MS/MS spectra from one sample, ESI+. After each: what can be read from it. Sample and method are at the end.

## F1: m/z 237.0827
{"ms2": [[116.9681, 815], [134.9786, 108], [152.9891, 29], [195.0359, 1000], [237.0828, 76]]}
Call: Reads as calcium adduct ion (CaC8H21O3S+). (p = 0.93). Elutes at 25.1 min.

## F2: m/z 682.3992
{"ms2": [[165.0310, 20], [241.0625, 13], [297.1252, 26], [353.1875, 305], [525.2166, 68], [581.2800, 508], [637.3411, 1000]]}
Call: Neutral losses: C2H7N to 637.3411. Elutes at 25.2 min.

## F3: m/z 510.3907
{"ms2": [[104.1070, 1000, "C5H14NO+"], [124.9998, 33], [167.9796, 66], [184.0732, 210, "C5H15NO4P+"], [449.2403, 142], [510.3914, 405, "C26H57NO6P+ (precursor)"]]}
Call: Probably LPC O-18:0, C26H56NO6P, as [M+H]+. (p = 0.74). Elutes at 25.4 min.

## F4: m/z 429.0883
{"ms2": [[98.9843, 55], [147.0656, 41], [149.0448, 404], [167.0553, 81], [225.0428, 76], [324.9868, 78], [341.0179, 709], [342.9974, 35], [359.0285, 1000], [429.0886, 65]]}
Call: Likely siloxane background ion. (p = 0.95). Elutes at 25.4 min.

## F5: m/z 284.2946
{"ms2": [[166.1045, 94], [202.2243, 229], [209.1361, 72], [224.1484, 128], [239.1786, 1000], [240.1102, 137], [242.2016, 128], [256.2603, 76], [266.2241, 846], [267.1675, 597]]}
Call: Ion formula probably C18H38NO+. Elutes at 25.7 min.

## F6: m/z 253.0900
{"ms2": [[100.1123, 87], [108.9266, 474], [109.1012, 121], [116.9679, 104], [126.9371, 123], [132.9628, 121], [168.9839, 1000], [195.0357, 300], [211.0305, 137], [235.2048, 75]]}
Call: By mass alone: 109.1012 C8H13+. Elutes at 25.8 min.

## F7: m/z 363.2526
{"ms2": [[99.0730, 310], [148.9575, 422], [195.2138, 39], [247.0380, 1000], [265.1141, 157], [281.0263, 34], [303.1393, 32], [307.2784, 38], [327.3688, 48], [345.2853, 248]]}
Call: Composition C22H35O4+; not identified further. This scan alone may not settle the call. Some main peaks are unassigned, so the spectrum may be mixed. Elutes at 25.9 min.

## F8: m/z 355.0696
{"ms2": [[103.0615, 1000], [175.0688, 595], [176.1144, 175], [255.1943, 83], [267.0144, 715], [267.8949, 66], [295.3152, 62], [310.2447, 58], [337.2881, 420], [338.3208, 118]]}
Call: Likely siloxane background ion. This scan alone may not settle the call. (p = 0.93). Elutes at 26.0 min.

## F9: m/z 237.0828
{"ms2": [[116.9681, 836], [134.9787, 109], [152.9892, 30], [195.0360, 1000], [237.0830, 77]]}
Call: Reads as calcium adduct ion (CaC8H21O3S+). (p = 0.93). Elutes at 26.2 min.

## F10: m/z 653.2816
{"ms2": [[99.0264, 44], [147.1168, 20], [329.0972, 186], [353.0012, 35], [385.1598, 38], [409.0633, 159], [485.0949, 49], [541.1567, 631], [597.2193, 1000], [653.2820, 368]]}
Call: Neutral losses: C4H8 to 597.2193. Ranked ion formulas (unconfirmed): C36H42N2NaO8+ 0.19. Elutes at 26.3 min.

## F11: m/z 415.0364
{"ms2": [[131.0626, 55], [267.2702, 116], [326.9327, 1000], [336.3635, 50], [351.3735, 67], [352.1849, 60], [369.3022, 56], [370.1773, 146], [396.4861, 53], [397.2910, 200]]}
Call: Likely inorganic or metal-containing ion. This scan alone may not settle the call. (p = 0.78). Elutes at 26.3 min.

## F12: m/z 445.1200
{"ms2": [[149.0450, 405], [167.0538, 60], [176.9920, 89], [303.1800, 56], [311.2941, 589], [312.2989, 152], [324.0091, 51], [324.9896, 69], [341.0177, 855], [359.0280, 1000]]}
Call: Likely siloxane background ion. (p = 0.95). Elutes at 26.4 min.

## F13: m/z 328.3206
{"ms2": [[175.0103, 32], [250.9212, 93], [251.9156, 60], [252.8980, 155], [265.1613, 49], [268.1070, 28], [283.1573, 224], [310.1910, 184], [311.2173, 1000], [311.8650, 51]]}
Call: Composition C20H42NO2+; not identified further. Some main peaks are unassigned, so the spectrum may be mixed. Elutes at 26.4 min.

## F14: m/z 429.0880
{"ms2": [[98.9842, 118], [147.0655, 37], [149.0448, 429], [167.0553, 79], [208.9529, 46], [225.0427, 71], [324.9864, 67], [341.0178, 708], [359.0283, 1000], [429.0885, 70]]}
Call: Likely siloxane background ion. (p = 0.95). Elutes at 26.5 min.

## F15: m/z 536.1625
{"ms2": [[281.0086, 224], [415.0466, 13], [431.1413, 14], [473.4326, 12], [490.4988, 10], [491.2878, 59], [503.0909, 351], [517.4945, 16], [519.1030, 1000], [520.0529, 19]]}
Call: Likely siloxane background ion. This scan alone may not settle the call. (p = 0.93). Elutes at 26.7 min.

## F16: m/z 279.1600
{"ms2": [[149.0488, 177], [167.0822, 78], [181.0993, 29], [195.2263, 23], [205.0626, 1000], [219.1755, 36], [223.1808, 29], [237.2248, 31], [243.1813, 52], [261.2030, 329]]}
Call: Composition C16H23O4+; not identified further. This scan alone may not settle the call. Some main peaks are unassigned, so the spectrum may be mixed. Elutes at 26.9 min.

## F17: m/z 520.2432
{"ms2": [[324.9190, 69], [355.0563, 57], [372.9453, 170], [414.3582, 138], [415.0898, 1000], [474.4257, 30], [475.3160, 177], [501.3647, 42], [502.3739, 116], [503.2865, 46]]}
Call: Likely siloxane background ion. This scan alone may not settle the call. (p = 0.93). Elutes at 26.9 min.

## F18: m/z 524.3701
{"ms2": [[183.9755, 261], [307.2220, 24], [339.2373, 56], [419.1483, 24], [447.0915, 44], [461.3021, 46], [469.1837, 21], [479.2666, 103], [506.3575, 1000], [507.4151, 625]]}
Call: Composition C26H55NO7P+; not identified further. This scan alone may not settle the call. Elutes at 27.0 min.

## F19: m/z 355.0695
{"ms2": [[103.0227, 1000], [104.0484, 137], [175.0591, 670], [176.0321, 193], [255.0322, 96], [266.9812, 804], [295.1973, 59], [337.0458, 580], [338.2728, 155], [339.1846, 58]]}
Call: Likely siloxane background ion. This scan alone may not settle the call. (p = 0.93). Elutes at 27.1 min.

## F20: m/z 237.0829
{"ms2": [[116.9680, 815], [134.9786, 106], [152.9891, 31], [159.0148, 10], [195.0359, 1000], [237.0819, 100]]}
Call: Reads as calcium adduct ion (CaC8H21O3S+). (p = 0.93). Elutes at 27.2 min.

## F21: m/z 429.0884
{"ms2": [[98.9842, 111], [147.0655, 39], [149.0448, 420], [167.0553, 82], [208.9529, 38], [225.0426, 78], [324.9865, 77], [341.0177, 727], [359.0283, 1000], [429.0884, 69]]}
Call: Likely siloxane background ion. (p = 0.95). Elutes at 27.5 min.

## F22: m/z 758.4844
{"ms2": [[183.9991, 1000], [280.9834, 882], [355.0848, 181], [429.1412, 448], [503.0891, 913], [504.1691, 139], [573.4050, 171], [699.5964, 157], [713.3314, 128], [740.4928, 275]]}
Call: Ion formula probably C44H64N5O6+. Another ion of the same compound would help confirm this. Some main peaks are unassigned, so the spectrum may be mixed. Elutes at 27.7 min.

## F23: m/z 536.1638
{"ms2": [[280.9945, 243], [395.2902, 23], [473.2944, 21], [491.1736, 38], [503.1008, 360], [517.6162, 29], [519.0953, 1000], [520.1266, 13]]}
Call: Likely siloxane background ion. This scan alone may not settle the call. (p = 0.93). Elutes at 27.8 min.

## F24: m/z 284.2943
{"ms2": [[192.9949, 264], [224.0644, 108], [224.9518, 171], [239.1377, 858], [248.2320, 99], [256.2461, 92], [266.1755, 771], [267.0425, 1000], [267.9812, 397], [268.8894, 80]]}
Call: Ion formula probably C18H38NO+. Some main peaks are unassigned, so the spectrum may be mixed. Elutes at 27.8 min.

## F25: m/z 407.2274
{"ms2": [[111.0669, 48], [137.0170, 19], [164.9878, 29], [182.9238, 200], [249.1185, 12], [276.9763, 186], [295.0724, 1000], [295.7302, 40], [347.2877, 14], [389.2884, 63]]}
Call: Composition C20H39O4S2+; not identified further. This scan alone may not settle the call. Some main peaks are unassigned, so the spectrum may be mixed. Elutes at 27.9 min.

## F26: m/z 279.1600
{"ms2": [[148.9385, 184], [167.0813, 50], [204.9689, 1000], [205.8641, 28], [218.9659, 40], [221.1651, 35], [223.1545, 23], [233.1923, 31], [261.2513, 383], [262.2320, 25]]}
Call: Composition C16H23O4+; not identified further. This scan alone may not settle the call. Some main peaks are unassigned, so the spectrum may be mixed. Elutes at 27.9 min.

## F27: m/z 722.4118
{"ms2": [[135.0802, 33], [149.0964, 20], [163.1477, 17], [184.0732, 64, "C10H11NNaO+"], [191.1429, 131, "C13H19O+"], [213.1247, 502, "C13H18NaO+"], [532.2777, 1000, "C29H39N3NaO5+ loss of C13H18O"], [722.4135, 438, "C42H57N3NaO6+ (precursor)"]]}
Call: C42H57N3NaO6+; most likely C42H57N3O6 as [M+Na]+. No structure assigned. Likely class: Benzene and substituted derivatives. (p = 0.89). Elutes at 27.9 min.
Possible structures for C42H57N3O6 [M+Na]+ (probability): 30% Antioxidant TH-1790, Cc1cc(C(C)(C)C)c(O)c(C)c1Cn1c(=O)n(Cc2c(C)cc(C(C)(C)C)c(O)c2C)c(=O)n(Cc2c(C)cc(C(C)(C)C)c(O)c2C)c1=O | 4% CCc1cc(Cn2c(=O)n(Cc3cc(CC)c(O)c(C(C)(C)C)c3)c(=O)n(Cc3cc(CC)c(O)c(C(C)(C)C)c3)c2=O)cc(C(C)(C)C)c1O | 4% CC(C)c1cc(Cn2c(=O)n(Cc3cc(C(C)C)c(O)c(C(C)C)c3)c(=O)n(Cc3cc(C(C)C)c(O)c(C(C)C)c3)c2=O)cc(C(C)C)c1O | 62% not listed

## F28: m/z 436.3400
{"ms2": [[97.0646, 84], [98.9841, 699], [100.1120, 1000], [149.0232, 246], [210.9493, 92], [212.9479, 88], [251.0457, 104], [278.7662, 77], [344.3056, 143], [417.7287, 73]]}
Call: By mass alone: 100.1120 C6H14N+, 97.0646 C6H9O+. Elutes at 27.9 min.

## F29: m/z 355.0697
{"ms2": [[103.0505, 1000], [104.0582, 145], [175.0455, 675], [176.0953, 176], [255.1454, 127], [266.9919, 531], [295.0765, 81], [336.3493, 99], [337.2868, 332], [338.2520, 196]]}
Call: Likely siloxane background ion. This scan alone may not settle the call. (p = 0.93). Elutes at 28.2 min.

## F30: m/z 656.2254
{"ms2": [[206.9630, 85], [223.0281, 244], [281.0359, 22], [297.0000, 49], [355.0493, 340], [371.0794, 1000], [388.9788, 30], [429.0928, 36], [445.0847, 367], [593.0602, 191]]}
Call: Likely siloxane background ion. This scan alone may not settle the call. (p = 0.93). Elutes at 28.3 min.

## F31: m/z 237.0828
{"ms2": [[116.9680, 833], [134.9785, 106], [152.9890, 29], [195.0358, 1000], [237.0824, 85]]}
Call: Reads as calcium adduct ion (CaC8H21O3S+). (p = 0.93). Elutes at 28.3 min.

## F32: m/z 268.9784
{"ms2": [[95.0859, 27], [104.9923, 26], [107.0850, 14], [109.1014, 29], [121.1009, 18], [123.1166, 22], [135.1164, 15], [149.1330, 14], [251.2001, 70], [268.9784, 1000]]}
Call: Unassigned. Elutes at 28.4 min.

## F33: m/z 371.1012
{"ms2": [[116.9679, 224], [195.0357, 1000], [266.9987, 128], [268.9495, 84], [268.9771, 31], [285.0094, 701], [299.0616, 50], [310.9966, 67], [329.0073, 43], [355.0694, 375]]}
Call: Likely siloxane background ion. (p = 0.95). Elutes at 28.4 min.

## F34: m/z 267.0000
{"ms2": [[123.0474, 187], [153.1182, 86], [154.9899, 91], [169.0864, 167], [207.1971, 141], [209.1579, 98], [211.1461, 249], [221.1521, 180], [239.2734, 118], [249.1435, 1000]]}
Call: Likely inorganic or metal-containing ion. This scan alone may not settle the call. (p = 0.77). Elutes at 28.5 min.

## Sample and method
Source: Mus musculus
Instrument: LTQ Orbitrap Velos
Sample: material: lung; method: lipidomics LC-MS/MS positive mode, LTQ Orbitrap Velos; time: 4 days
Study: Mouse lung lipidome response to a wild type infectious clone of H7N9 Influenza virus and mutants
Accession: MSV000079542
